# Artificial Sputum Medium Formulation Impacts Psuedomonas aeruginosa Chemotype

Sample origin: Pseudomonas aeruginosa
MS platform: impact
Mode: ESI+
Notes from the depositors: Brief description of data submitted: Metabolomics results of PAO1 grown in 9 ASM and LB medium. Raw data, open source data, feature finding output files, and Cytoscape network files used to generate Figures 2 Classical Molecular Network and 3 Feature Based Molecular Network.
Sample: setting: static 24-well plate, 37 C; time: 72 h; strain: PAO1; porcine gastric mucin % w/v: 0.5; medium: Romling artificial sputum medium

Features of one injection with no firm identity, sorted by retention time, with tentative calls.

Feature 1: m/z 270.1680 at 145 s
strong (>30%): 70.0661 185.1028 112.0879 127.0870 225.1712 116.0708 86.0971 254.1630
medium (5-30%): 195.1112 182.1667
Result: Best ion formula, uncertain: C14H24NO4+. The call may need more than this one scan.

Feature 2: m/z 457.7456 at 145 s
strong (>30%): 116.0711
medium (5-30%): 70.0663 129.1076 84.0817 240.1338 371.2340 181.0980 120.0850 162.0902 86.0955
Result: By mass alone: 116.0711 C5H10NO2+, 86.0955 C5H12N+.

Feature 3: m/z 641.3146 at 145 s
strong (>30%): 526.2516 [C23H36N5O9+] 641.3153 [C28H45N6O11+ (precursor)] 342.1308 413.1676 498.2593 [C27H36N3O6+] 455.2137 [C20H31N4O8+] 227.1023
medium (5-30%): 211.1449 [C11H19N2O2+] 183.1488 [C10H19N2O+] 528.2253
Result: Ion C28H45N6O11+, likely [M+H]+ of C28H44N6O11; structure open. (p = 0.77).
Ranked candidates for C28H44N6O11 [M+H]+: CCC(C)C(N)C(=O)N1CCCC1C(=O)NC(CCC(=O)O)C(=O)NC(CC(=O)O)C(=O)NC(C)C(=O)N1CCCC1C(=O)O (in silico), p=0.12; not listed, p=0.88

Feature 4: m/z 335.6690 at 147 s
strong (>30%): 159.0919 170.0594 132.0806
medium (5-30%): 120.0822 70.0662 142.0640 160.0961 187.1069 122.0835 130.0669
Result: By mass alone: 132.0806 C9H10N+.

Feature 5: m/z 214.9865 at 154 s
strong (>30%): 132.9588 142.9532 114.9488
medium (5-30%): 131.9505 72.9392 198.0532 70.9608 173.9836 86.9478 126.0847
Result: Reads as inorganic or metal-containing ion. (p = 0.80)

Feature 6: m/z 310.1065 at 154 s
strong (>30%): 238.0857 [C15H12NO2+] 310.1069 [C18H16NO4+ (precursor)] 282.0759 [C16H12NO4+]
medium (5-30%): 210.0540 [C13H8NO2+] 239.0895 210.0920 [C14H12NO+] 182.0596 [C12H8NO+]
weak (<5%): 283.0808 211.0590 211.0916
Result: Best ion formula, uncertain: C18H16NO4+. (p = 0.58)

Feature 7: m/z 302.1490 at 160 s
strong (>30%): 159.0917 [C10H11N2+] 132.0804 [C9H10N+]
medium (5-30%): 170.0592 [C11H8NO+] 130.0663 285.1230 [C16H17N2O3+] 160.0939 179.0015 116.0704 [C5H10NO2+] 144.0764 [C5H10N3O2+] 114.0563
Result: Likely trp-pro, NC(Cc1c[nH]c2ccccc12)C(=O)N1CCCC1C(=O)O or a close isomer (C16H19N3O3, [M+H]+). Likely class: Carboxylic acids and derivatives. (p = 0.81).
Ranked candidates for C16H19N3O3 [M+H]+: trp-pro, NC(Cc1c[nH]c2ccccc12)C(=O)N1CCCC1C(=O)O, p=0.81; not listed, p=0.19

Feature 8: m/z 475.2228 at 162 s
strong (>30%): 362.1393 213.0882 [C12H11N3O+•]
medium (5-30%): 185.0918 [C8H13N2O3+] 183.1501 265.0887 [C14H17O3S+] 211.1448 [C11H19N2O2+] 70.0667 475.2183 [C20H35N4O7S+ (precursor)] 266.0877 [C12H14N2O5+•] 263.1391 [C14H19N2O3+]
Result: Ion C20H35N4O7S+, likely [M+H]+ of C20H34N4O7S; structure open. This scan alone may not settle the call. (p = 0.83)
